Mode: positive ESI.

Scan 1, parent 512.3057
(58.0419,32);
(64.0183,35);
(73.0288,155) <C3H5O2+>;
(80.0547,50);
(86.0965,50) <C5H12N+>;
(87.0442,198) <C4H7O2+>;
(89.0598,999);
(91.8896,71);
(102.0677,65);
(121.0639,40);
(133.0863,463);
(134.0897,64);
(160.8254,38);
(175.0980,47);
(177.1125,175);
(180.1023,623) <C10H14NO2+>;
(181.1057,92);
(208.1005,296) <C8H18NO3S+>;
(221.1388,47);
(414.3374,502) <C27H44NO2+ loss of H2O4S>;
(415.3401,144)
Annotation: Tentative composition C27H46NO6S+. This scan alone may not settle the call. It comes off at 188 s.
Chance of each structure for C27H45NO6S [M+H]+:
0.10 CC1CNC2C(C)C3C(CC4C5CCC6CC(OS(=O)(=O)O)CCC6(C)C5CCC43C)OC2(O)C1 (in silico)
0.90 something else

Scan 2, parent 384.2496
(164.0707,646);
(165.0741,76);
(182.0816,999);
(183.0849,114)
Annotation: Formula candidates: C19H34N3O5+ 0.75. The first would be C19H33N3O5 as [M+H]+. Under C19H34N3O5+: fragments: 182.0816 C9H12NO3+, 164.0707 C9H10NO2+. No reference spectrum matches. It comes off at 188 s.

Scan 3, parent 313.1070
(55.0548,34);
(83.0856,30);
(107.0492,66) <C7H7O+>;
(119.0859,33);
(126.0918,110);
(127.0506,35);
(221.0963,157) <C16H13O+ loss of C2H4O4>;
(225.0909,58) <C15H13O2+ loss of C3H4O3>;
(249.0912,257) <C17H13O2+ loss of CH2O2 + H2O>;
(250.0951,65);
(267.1018,459) <C17H15O3+ loss of CH2O2>;
(268.1049,113);
(277.0865,119) <C18H13O3+ loss of 2 H2O>;
(295.0966,999) <C18H15O4+ loss of H2O>;
(296.0998,227);
(313.1060,51) <precursor>
Annotation: C18H17O5+; most likely C18H16O5 as [M+H]+. No structure assigned. It comes off at 190 s.

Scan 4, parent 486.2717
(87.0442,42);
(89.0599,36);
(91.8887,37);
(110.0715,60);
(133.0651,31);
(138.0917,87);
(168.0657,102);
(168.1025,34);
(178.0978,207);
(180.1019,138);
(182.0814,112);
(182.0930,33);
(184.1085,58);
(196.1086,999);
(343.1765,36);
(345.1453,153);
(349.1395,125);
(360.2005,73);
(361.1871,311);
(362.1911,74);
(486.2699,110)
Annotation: Fragments with one fitting formula: 168.0657 C8H10NO3+, 138.0917 C8H12NO+, 110.0715 C5H8N3+. Formula candidates: C25H36N5O5+ 0.19. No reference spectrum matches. It comes off at 193 s.

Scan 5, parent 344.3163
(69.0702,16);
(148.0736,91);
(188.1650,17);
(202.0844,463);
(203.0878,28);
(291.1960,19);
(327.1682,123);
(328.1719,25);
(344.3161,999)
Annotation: Tentative composition C20H42NO3+. This scan alone may not settle the call. It comes off at 197 s.

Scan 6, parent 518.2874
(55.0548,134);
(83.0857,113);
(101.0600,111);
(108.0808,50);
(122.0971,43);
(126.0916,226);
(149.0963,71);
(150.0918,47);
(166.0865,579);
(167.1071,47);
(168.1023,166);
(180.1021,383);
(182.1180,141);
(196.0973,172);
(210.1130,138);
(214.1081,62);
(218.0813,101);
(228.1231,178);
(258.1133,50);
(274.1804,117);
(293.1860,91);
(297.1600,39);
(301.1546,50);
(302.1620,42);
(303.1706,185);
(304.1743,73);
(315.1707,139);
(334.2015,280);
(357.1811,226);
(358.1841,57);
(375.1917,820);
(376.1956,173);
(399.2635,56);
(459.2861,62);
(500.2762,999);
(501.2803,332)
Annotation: Mass differences fit H2O to 500.2762. Formula candidates: C27H40N3O7+ 0.58. The first would be C27H39N3O7 as [M+H]+. Under C27H40N3O7+: peaks explained: 500.2762 C27H38N3O6+, 459.2861 C26H39N2O5+, 399.2635 C24H35N2O3+, 375.1917 C20H27N2O5+, 357.1811 C20H25N2O4+, 334.2015 C19H28NO4+, 315.1707 C18H23N2O3+, 303.1706 C17H23N2O3+, 301.1546 C17H21N2O3+, 293.1860 C16H25N2O3+, 274.1804 C17H24NO2+, 258.1133 C15H16NO3+, 228.1231 C11H18NO4+, 218.0813 C12H12NO3+, 214.1081 C10H16NO4+, 210.1130 C11H16NO3+, 196.0973 C10H14NO3+, 182.1180 C10H16NO2+, 180.1021 C10H14NO2+, 168.1023 C9H14NO2+, 167.1071 C10H15O2+, 166.0865 C9H12NO2+, 150.0918 C9H12NO+, 149.0963 C10H13O+, 126.0916 C7H12NO+, 122.0971 C8H12N+, 108.0808 C7H10N+, 101.0600 C5H9O2+, 83.0857 C6H11+, 55.0548 C4H7+. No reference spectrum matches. It comes off at 201 s.

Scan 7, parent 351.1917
(83.0858,43) <C6H11+>;
(122.0967,336) <C8H12N+>;
(123.1001,32);
(126.0917,74) <C7H12NO+>;
(164.1072,123) <C10H14NO+>;
(166.0865,88) <C9H12NO2+>;
(180.1024,50) <C10H14NO2+>;
(182.1181,999) <C10H16NO2+>;
(183.1215,118);
(226.1078,41) <C11H16NO4+>;
(226.1442,37);
(247.1808,222) <C15H23N2O+>;
(248.1843,39);
(307.2021,142) <C17H27N2O3+ loss of CO2>;
(308.2058,31)
Annotation: Tentative composition C18H27N2O5+. It comes off at 203 s.

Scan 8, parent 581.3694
(55.0548,64) <C4H7+>;
(56.0839,37);
(57.9799,43);
(83.0858,172) <C6H11+>;
(91.8882,82);
(91.8906,76);
(108.0810,67) <C7H10N+>;
(122.0968,71) <C8H12N+>;
(126.0919,147) <C7H12NO+>;
(150.0919,149) <C9H12NO+>;
(152.1073,390) <C9H14NO+>;
(164.1074,166) <C10H14NO+>;
(166.0868,61) <C9H12NO2+>;
(180.1023,477) <C10H14NO2+>;
(181.1059,63);
(181.1688,50);
(220.1899,46);
(270.2187,44) <C14H28N3O2+>;
(271.8758,41);
(330.1945,89);
(330.9631,45);
(331.2018,999) <C19H27N2O3+>;
(332.2054,177);
(352.2484,54) <C20H34NO4+>;
(404.8369,44);
(456.2863,547) <C26H38N3O4+>;
(457.2895,190);
(491.4741,57);
(581.3699,413) <precursor>
Annotation: Tentative composition C33H49N4O5+. It comes off at 204 s.

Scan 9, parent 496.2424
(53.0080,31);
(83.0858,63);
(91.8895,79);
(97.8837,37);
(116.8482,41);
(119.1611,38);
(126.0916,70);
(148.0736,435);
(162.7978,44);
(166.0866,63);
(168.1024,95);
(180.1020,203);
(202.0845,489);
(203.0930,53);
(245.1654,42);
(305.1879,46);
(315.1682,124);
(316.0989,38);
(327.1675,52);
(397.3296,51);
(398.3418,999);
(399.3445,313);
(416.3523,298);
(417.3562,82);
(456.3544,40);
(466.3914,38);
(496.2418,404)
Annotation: Fragments with one fitting formula: 126.0916 C7H12NO+, 83.0858 C6H11+. No confident formula. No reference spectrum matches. It comes off at 207 s.

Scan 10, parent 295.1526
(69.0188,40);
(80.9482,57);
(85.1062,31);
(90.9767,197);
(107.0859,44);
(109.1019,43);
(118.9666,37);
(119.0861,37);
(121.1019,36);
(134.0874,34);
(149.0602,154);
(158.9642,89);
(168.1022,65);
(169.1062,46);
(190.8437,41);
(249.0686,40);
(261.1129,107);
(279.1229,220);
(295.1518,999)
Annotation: Tentative composition C14H24NaO5+. This ion alone may not settle the call. It comes off at 210 s.

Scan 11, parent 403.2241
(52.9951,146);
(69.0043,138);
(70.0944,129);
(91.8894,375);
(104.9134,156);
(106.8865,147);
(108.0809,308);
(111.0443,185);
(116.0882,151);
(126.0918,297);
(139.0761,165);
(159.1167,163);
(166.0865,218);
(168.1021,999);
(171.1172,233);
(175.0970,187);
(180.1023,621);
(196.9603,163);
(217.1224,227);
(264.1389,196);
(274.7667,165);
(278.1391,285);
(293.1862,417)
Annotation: Fragments with one fitting formula: 171.1172 C13H15+, 159.1167 C12H15+, 139.0761 C8H11O2+, 126.0918 C7H12NO+, 111.0443 C6H7O2+, 108.0809 C7H10N+. Formula candidates: C22H31N2O5+ 0.11. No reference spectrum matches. It comes off at 214 s.

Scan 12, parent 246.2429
(57.0703,17) <C4H9+>;
(70.0654,20);
(71.0858,8) <C5H11+>;
(79.1057,6);
(88.0758,79);
(101.0598,12) <C5H9O2+>;
(102.0914,15);
(106.0865,48);
(122.0967,37);
(124.0873,119);
(126.0915,7);
(133.9382,7);
(135.8329,8);
(150.0072,8);
(197.9947,7);
(213.1951,7);
(224.9275,9);
(228.2323,58) <C14H30NO+ loss of H2O>;
(229.2356,10);
(246.2429,999) <precursor>
Annotation: Ion formula C14H32NO2+; adduct and structure open. It comes off at 223 s.

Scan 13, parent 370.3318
(58.0120,40);
(71.0525,46);
(74.0598,45) <C3H8NO+>;
(81.0700,107) <C6H9+>;
(89.0598,75);
(91.8894,127);
(93.0700,63) <C7H9+>;
(93.9885,57);
(95.0858,74) <C7H11+>;
(99.0805,57) <C6H11O+>;
(107.0858,152) <C8H11+>;
(111.0440,50) <C6H7O2+>;
(116.0708,50) <C5H10NO2+>;
(119.0858,94) <C9H11+>;
(121.1015,93) <C9H13+>;
(133.1017,103) <C10H13+>;
(135.0811,96) <C9H11O+>;
(145.1013,86) <C11H13+>;
(149.0961,71) <C10H13O+>;
(164.9820,51);
(219.1387,76);
(255.1590,113);
(280.3034,54);
(298.8700,56);
(299.2018,58);
(329.1844,94);
(359.8434,57);
(370.3319,999) <precursor>
Annotation: Tentative composition C22H44NO3+. It comes off at 224 s.

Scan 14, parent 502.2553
(55.0548,47) <C4H7+>;
(67.0303,47);
(81.0700,61) <C6H9+>;
(107.0855,61) <C8H11+>;
(119.0859,69) <C9H11+>;
(126.0917,59) <C7H12NO+>;
(175.2200,52);
(177.0924,58) <C11H13O2+>;
(178.2265,55);
(180.1021,999) <C10H14NO2+>;
(181.1060,150);
(197.1334,58) <C15H17+>;
(202.0187,58);
(210.0766,371) <C10H12NO4+>;
(272.8552,59);
(273.2220,62) <C19H29O+>;
(293.1851,58);
(370.0385,58);
(377.2722,59);
(492.6749,65)
Annotation: Tentative composition C26H36N3O7+. It comes off at 227 s.

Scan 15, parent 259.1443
(81.0702,71) <C6H9+>;
(81.8877,51);
(89.8861,69);
(106.9184,54);
(118.9295,59);
(121.1013,60) <C9H13+>;
(122.0603,88) <C7H8NO+>;
(122.0969,86) <C8H12N+>;
(124.0757,76) <C7H10NO+>;
(134.0965,85) <C9H12N+>;
(136.1125,268) <C9H14N+>;
(137.0964,82) <C9H13O+>;
(179.1431,61);
(214.1805,74);
(231.1491,644) <C14H19N2O+ loss of CO>;
(233.8235,66);
(236.9605,64);
(259.1442,999) <precursor>
Annotation: Tentative composition C15H19N2O2+. It comes off at 231 s.

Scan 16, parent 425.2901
(55.0549,227) <C4H7+>;
(81.0701,962) <C6H9+>;
(85.0650,467) <C5H9O+>;
(87.0443,218) <C4H7O2+>;
(90.9767,999);
(91.8895,478);
(93.0700,323) <C7H9+>;
(95.0857,707) <C7H11+>;
(101.0599,226) <C5H9O2+>;
(105.0701,421) <C8H9+>;
(107.0491,250) <C7H7O+>;
(107.0857,402) <C8H11+>;
(109.1014,289) <C8H13+>;
(111.0808,245) <C7H11O+>;
(117.0700,362) <C9H9+>;
(119.0858,340) <C9H11+>;
(131.0862,256) <C10H11+>;
(133.1018,487) <C10H13+>;
(135.0809,349) <C9H11O+>;
(135.1174,280) <C10H15+>;
(145.1013,363) <C11H13+>;
(147.1172,307) <C11H15+>;
(149.0962,240) <C10H13O+>;
(159.1171,411) <C12H15+>;
(163.1480,335) <C12H19+>;
(185.1331,289) <C14H17+>;
(217.1229,231) <C14H17O2+>;
(220.9352,559);
(221.1539,270) <C14H21O2+>;
(244.1667,229);
(247.2071,230) <C17H27O+>;
(271.1244,246);
(288.9222,484);
(345.2789,321) <C23H37O2+ loss of CH4O4>;
(353.2478,374) <C24H33O2+ loss of H8O4>;
(389.2690,260) <C24H37O4+ loss of 2 H2O>
Annotation: Tentative composition C24H41O6+. It comes off at 250 s.
Chance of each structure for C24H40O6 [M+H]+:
0.07 CC(CC(O)C(=O)O)C1(O)CCC2C3C(O)CC4CC(O)CCC4(C)C3CCC21C
0.05 3alpha,5beta,7alpha,23-Tetrahydroxycholan-24-oic Acid, CC(CC(O)C(=O)O)C1CCC2C3C(O)CC4(O)CC(O)CCC4(C)C3CCC12C
0.04 CC(CCC(=O)O)C1CCC2C3C(O)C(O)C4CC(O)C(O)CC4(C)C3CCC12C
0.84 something else

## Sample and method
Species: Homo sapiens
MS platform: Q Exactive
Preparation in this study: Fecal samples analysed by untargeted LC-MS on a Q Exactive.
Clinical group: inflammatory bowel disease
Material: feces
Dataset: IBD Stool Samples Metabolomics
